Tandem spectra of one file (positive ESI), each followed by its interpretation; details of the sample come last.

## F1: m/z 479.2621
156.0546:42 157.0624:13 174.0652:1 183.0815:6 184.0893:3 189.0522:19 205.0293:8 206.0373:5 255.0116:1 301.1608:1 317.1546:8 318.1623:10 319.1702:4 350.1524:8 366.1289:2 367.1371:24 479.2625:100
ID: Ion formula probably C25H44NaO3S2+. Estimated probability 0.65. tR 10.8 min.
Peak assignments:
479.2625: C25H44NaO3S2+ precursor
367.1371: C17H28NaO3S2+ (loss of C8H16)
319.1702: C17H28NaO2S+ (loss of C8H16OS)
318.1623: C17H27NaO2S+•
317.1546: C17H26NaO2S+ (loss of C8H18OS)
189.0522: C9H10NaO3+
157.0624: C9H10NaO+

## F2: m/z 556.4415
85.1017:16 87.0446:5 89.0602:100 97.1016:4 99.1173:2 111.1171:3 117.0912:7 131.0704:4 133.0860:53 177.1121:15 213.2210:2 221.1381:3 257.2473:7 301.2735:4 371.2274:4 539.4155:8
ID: Tentatively Octaethylene glycol monododecyl ether, CCCCCCCCCCCCOCCOCCOCCOCCOCCOCCOCCOCCO or a related isomer (C28H58O9, [M+NH4]+). Class: Organooxygen compounds. Estimated probability 0.58. tR 10.8 min.
Peak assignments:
539.4155: C28H59O9+ (loss of NH3)
371.2274: C16H35O9+ (loss of C12H27N)
301.2735: C18H37O3+
257.2473: C16H33O2+
177.1121: C8H17O4+
133.0860: C6H13O3+
131.0704: C6H11O3+
117.0912: C6H13O2+
97.1016: C7H13+
89.0602: C4H9O2+
87.0446: C4H7O2+
85.1017: C6H13+
Chance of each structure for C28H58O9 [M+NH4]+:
Octaethylene glycol monododecyl ether, CCCCCCCCCCCCOCCOCCOCCOCCOCCOCCOCCOCCO 58%
not listed 42%

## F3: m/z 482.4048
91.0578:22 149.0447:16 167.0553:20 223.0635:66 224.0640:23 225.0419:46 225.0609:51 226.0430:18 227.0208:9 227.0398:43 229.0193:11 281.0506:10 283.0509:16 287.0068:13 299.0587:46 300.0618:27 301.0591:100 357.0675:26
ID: Likely formula C25H52O7 ([M+NH4]+, ion C25H56NO7+). Some main peaks are unassigned, so the spectrum may be mixed. tR 10.8 min.

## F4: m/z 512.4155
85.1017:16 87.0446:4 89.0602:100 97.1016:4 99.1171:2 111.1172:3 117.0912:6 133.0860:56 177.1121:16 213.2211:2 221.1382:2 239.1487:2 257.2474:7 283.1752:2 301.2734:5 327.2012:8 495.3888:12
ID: Tentatively Dodecylheptaglycol, CCCCCCCCCCCCOCCOCCOCCOCCOCCOCCOCCO or a related isomer (C26H54O8, [M+NH4]+). Class: Organooxygen compounds. Estimated probability 0.54. tR 10.9 min.
Peak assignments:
495.3888: C26H55O8+ (loss of NH3)
327.2012: C14H31O8+ (loss of C12H27N)
257.2474: C16H33O2+
177.1121: C8H17O4+
133.0860: C6H13O3+
117.0912: C6H13O2+
97.1016: C7H13+
89.0602: C4H9O2+
85.1017: C6H13+
Chance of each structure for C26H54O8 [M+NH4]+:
Dodecylheptaglycol, CCCCCCCCCCCCOCCOCCOCCOCCOCCOCCOCCO 54%
not listed 46%

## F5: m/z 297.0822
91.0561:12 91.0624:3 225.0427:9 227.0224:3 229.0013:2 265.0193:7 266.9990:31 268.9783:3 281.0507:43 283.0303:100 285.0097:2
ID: Probably not a sample metabolite as such: iron adduct ion, FeC10H25O4S+. Estimated probability 0.68. tR 10.9 min.

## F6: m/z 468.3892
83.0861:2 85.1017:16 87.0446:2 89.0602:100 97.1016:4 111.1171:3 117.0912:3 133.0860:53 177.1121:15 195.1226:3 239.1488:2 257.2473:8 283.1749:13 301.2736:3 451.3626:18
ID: Likely formula C24H50O7 ([M+NH4]+, ion C24H54NO7+). Class: Organooxygen compounds. Estimated probability 0.82. tR 10.9 min.
Peak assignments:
451.3626: C24H51O7+ (loss of NH3)
283.1749: C12H27O7+ (loss of C12H27N)
257.2473: C16H33O2+
85.1017: C6H13+
Chance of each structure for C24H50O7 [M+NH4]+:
Hexaethylene glycol monododecyl ether, CCCCCCCCCCCCOCCOCCOCCOCCOCCOCCO 32%
CCCCCCCCCCC(C)OCCOCCOCCOCCOCCOCCO (in silico) 5%
not listed 63%

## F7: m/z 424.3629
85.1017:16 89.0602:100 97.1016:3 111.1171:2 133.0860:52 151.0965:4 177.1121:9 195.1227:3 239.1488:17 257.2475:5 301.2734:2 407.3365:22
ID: Tentatively Laureth-5, CCCCCCCCCCCCOCCOCCOCCOCCOCCO or a related isomer (C22H46O6, [M+NH4]+). Class: Organooxygen compounds. Estimated probability 0.58. tR 10.9 min.
Peak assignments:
407.3365: C22H47O6+ (loss of NH3)
239.1488: C10H23O6+ (loss of C12H27N)
151.0965: C6H15O4+
85.1017: C6H13+
Chance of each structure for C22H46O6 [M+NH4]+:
Laureth-5, CCCCCCCCCCCCOCCOCCOCCOCCOCCO 58%
not listed 42%

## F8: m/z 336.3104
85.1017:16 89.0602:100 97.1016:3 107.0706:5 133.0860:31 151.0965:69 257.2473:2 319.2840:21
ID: Likely Triethylene Glycol Monododecyl Ether, CCCCCCCCCCCCOCCOCCOCCO or a close isomer (C18H38O4, [M+NH4]+). Class: Organooxygen compounds. Estimated probability 0.72. tR 10.9 min.
Peak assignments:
319.2840: C18H39O4+ (loss of NH3)
151.0965: C6H15O4+ (loss of C12H27N)
107.0706: C4H11O3+
85.1017: C6H13+
Chance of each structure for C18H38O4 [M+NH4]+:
Triethylene Glycol Monododecyl Ether, CCCCCCCCCCCCOCCOCCOCCO 72%
2-[2-[2-(10-methylundecoxy)ethoxy]ethoxy]ethanol, CC(C)CCCCCCCCCOCCOCCOCCO 6%
2-[2-[2-(3-methylundecoxy)ethoxy]ethoxy]ethanol, CCCCCCCCC(C)CCOCCOCCOCCO 5%
2-[2-[2-(9-methylundecoxy)ethoxy]ethoxy]ethanol, CCC(C)CCCCCCCCOCCOCCOCCO 4%
2-[2-[2-(5-methylundecoxy)ethoxy]ethoxy]ethanol, CCCCCCC(C)CCCCOCCOCCOCCO 3%
not listed 10%

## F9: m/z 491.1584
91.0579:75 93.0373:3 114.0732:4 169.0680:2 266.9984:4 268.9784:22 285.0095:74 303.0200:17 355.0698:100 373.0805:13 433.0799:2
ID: Likely siloxane background ion. Estimated probability 0.95. tR 10.9 min.

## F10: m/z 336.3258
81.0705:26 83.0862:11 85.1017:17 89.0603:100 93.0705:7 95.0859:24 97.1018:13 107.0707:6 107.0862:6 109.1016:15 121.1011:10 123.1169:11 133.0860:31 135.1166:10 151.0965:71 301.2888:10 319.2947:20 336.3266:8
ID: Ion formula probably C22H42NO+. A better scan would help confirm this. Some main peaks are unassigned, so the spectrum may be mixed. tR 10.9 min.

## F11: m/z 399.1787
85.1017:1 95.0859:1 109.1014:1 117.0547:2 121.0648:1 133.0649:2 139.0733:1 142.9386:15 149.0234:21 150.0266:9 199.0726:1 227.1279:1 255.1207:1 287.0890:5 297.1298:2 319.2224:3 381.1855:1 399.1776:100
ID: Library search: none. No formula scored well. Losses from the precursor: SO3 to 319.2224. Fragments with one fitting formula: 149.0234 C8H5O3+, 117.0547 C5H9O3+, 109.1014 C8H13+, 95.0859 C7H11+, 85.1017 C6H13+. Possible markers: 149.0234 (phthalate). tR 11.0 min.

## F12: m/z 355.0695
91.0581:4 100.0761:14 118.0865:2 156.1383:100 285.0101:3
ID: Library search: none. No formula scored well. Fragments with one fitting formula: 100.0761 C5H10NO+. tR 11.0 min.

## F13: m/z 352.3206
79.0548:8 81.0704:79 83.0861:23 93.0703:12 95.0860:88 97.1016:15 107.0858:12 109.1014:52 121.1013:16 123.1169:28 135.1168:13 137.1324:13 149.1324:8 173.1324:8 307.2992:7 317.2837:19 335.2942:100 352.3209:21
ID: A weak lead: FA 22:3, C22H38O2, [M+NH4]+. Estimated probability 0.55. tR 11.0 min.
Peak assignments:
352.3209: C22H42NO2+ precursor
335.2942: C22H39O2+ (loss of NH3)
317.2837: C22H37O+ (loss of H2O + NH3)
173.1324: C13H17+ (loss of C9H25NO2)
149.1324: C11H17+
137.1324: C10H17+
135.1168: C10H15+
123.1169: C9H15+
121.1013: C9H13+
109.1014: C8H13+
107.0858: C8H11+
97.1016: C7H13+
95.0860: C7H11+
93.0703: C7H9+
83.0861: C6H11+
81.0704: C6H9+
79.0548: C6H7+

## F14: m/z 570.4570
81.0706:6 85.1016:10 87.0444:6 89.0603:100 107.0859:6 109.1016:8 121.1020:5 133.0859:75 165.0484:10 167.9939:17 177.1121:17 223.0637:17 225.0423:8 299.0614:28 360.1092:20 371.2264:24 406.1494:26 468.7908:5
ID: Likely siloxane background ion. Estimated probability 0.95. tR 11.0 min.

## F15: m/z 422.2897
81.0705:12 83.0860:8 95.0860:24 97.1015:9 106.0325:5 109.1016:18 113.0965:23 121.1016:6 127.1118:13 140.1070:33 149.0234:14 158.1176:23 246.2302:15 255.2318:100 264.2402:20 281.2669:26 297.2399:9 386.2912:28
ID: Ion formula probably C24H40NO5+. Estimated probability 0.82. tR 11.0 min.
Peak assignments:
255.2318: C16H31O2+ (loss of C8H9NO3)
158.1176: C8H16NO2+
149.0234: C8H5O3+
140.1070: C8H14NO+
127.1118: C8H15O+
121.1016: C9H13+
113.0965: C7H13O+
109.1016: C8H13+
97.1015: C7H13+
95.0860: C7H11+
83.0860: C6H11+
81.0705: C6H9+
Chance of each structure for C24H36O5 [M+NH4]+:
CC(=O)OC1=CC2(OC1=O)C(C)CCC1C3(C)CCC(O)C(C)(C)C3CCC12C 15%
not listed 85%

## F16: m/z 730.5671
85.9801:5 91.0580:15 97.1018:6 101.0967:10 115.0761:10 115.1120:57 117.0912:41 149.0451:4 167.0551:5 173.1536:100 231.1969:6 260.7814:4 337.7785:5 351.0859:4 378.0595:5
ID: Likely formula C37H76O12 ([M+NH4]+, ion C37H80NO12+). Class: Organooxygen compounds. Estimated probability 0.89. tR 11.1 min.
Peak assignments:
231.1969: C13H27O3+
173.1536: C10H21O2+
167.0551: C5H11O6+
149.0451: C5H9O5+
117.0912: C6H13O2+
115.1120: C7H15O+
115.0761: C6H11O2+
101.0967: C6H13O+
97.1018: C7H13+
Chance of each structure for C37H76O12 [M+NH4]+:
CCCCOCC(C)OCC(C)OCC(C)OCC(C)OCC(C)OCC(C)OCC(C)OCC(C)OCC(C)OCC(C)OCC(C)O 38%
CCCCOC(C)COC(C)COC(C)COC(C)COC(C)COC(C)COC(C)COC(C)COC(C)COC(C)COC(C)CO 13%
CCCCOCCCOCCCOCCCOCCCOCCCOCCCOCCCOCCCOCCCOCCCOCCCO 3%
not listed 46%

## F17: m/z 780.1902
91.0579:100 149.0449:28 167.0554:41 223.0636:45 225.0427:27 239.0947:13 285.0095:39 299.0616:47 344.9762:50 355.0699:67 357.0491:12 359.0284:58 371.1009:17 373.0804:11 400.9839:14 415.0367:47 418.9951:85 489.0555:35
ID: Likely siloxane background ion. Estimated probability 0.95. tR 11.1 min.

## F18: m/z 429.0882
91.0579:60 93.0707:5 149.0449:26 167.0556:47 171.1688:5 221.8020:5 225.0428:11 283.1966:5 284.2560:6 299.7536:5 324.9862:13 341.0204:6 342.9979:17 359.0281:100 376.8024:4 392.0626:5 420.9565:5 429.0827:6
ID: Likely siloxane background ion. Estimated probability 0.95. tR 11.2 min.

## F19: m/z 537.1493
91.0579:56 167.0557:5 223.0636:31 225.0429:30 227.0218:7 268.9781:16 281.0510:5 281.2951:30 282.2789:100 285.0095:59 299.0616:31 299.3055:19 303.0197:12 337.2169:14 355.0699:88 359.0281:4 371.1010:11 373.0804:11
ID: Likely siloxane background ion. Estimated probability 0.95. tR 11.2 min.

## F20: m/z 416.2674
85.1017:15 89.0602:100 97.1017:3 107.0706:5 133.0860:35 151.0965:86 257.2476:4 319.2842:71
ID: Likely 2-[2-(2-dodecoxyethoxy)ethoxy]ethyl hydrogen sulfate, CCCCCCCCCCCCOCCOCCOCCOS(=O)(=O)O or a close isomer (C18H38O7S, [M+NH4]+). Class: Organic sulfuric acids and derivatives. Estimated probability 0.70. tR 11.2 min.
Peak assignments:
319.2842: C18H39O4+ (loss of H3NO3S)
151.0965: C6H15O4+
133.0860: C6H13O3+
107.0706: C4H11O3+
89.0602: C4H9O2+
85.1017: C6H13+
Chance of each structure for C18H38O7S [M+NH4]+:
2-[2-(2-dodecoxyethoxy)ethoxy]ethyl hydrogen sulfate, CCCCCCCCCCCCOCCOCCOCCOS(=O)(=O)O 70%
not listed 30%

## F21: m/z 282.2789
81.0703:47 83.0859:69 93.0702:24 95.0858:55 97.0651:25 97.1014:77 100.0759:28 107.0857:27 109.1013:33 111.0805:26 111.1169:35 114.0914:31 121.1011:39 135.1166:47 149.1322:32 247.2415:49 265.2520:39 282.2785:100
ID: A weak lead: FA 18:1 amide, C18H35NO, [M+H]+. Estimated probability 0.64. tR 11.2 min.
Peak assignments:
282.2785: C18H36NO+ precursor
149.1322: C11H17+ (loss of C7H19NO)
135.1166: C10H15+ (loss of C8H21NO)
121.1011: C9H13+ (loss of C9H23NO)
114.0914: C6H12NO+ (loss of C12H24)
111.1169: C8H15+ (loss of C10H21NO)
111.0805: C7H11O+ (loss of C11H25N)
109.1013: C8H13+ (loss of C10H23NO)
107.0857: C8H11+ (loss of C10H25NO)
100.0759: C5H10NO+ (loss of C13H26)
97.1014: C7H13+ (loss of C11H23NO)
97.0651: C6H9O+ (loss of C12H27N)
95.0858: C7H11+ (loss of C11H25NO)
93.0702: C7H9+ (loss of C11H27NO)
83.0859: C6H11+ (loss of C12H25NO)
81.0703: C6H9+

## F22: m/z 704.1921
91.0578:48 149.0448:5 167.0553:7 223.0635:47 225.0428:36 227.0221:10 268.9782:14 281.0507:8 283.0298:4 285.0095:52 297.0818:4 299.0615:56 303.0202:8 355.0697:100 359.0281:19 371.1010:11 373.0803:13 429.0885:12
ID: Likely siloxane background ion. Estimated probability 0.95. tR 11.2 min.

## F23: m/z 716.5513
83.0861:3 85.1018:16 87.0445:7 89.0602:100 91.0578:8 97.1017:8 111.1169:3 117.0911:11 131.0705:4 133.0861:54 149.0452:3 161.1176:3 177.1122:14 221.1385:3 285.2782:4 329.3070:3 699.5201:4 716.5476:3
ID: Tentatively CCCCCCCCCCCCCCOCCOCCOCCOCCOCCOCCOCCOCCOCCOCCOCCO or a related isomer (C36H74O12, [M+NH4]+). Class: Organooxygen compounds. Estimated probability 0.69. tR 11.2 min.
Peak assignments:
716.5476: C36H78NO12+ precursor
177.1122: C8H17O4+
133.0861: C6H13O3+
117.0911: C6H13O2+
97.1017: C7H13+
89.0602: C4H9O2+
87.0445: C4H7O2+
85.1018: C6H13+
Chance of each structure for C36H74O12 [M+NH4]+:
CCCCCCCCCCCCCCOCCOCCOCCOCCOCCOCCOCCOCCOCCOCCOCCO 69%
not listed 31%

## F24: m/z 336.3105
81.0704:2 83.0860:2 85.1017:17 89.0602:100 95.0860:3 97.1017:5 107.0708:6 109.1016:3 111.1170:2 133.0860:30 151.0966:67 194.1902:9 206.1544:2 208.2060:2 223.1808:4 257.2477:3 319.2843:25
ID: Likely Triethylene Glycol Monododecyl Ether, CCCCCCCCCCCCOCCOCCOCCO or a close isomer (C18H38O4, [M+NH4]+). Class: Organooxygen compounds. Estimated probability 0.72. tR 11.2 min.
Peak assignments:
319.2843: C18H39O4+ (loss of NH3)
151.0966: C6H15O4+ (loss of C12H27N)
107.0708: C4H11O3+
97.1017: C7H13+
85.1017: C6H13+
Chance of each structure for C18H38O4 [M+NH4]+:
Triethylene Glycol Monododecyl Ether, CCCCCCCCCCCCOCCOCCOCCO 72%
2-[2-[2-(10-methylundecoxy)ethoxy]ethoxy]ethanol, CC(C)CCCCCCCCCOCCOCCOCCO 6%
2-[2-[2-(3-methylundecoxy)ethoxy]ethoxy]ethanol, CCCCCCCCC(C)CCOCCOCCOCCO 5%
2-[2-[2-(9-methylundecoxy)ethoxy]ethoxy]ethanol, CCC(C)CCCCCCCCOCCOCCOCCO 4%
2-[2-[2-(5-methylundecoxy)ethoxy]ethoxy]ethanol, CCCCCCC(C)CCCCOCCOCCOCCO 3%
not listed 10%

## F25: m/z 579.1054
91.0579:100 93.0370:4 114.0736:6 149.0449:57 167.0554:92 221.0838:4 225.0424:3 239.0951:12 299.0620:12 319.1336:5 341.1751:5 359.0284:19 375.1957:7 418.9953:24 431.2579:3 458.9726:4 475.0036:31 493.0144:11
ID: Likely siloxane background ion. Estimated probability 0.95. tR 11.2 min.

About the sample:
Source given for the study: environmental samples
Acquired on: Q Exactive
Preparation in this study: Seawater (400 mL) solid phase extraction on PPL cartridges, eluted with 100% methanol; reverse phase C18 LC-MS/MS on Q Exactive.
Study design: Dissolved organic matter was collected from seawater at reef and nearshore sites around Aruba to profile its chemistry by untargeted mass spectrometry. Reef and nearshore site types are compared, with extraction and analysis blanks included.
This injection: depth (m): 10; setting: reef; material: seawater dissolved organic matter; method: C18 reverse phase, Q Exactive; extract: solid phase extraction (PPL), methanol elution
Project: DOM samples from Aruba 2019
Repository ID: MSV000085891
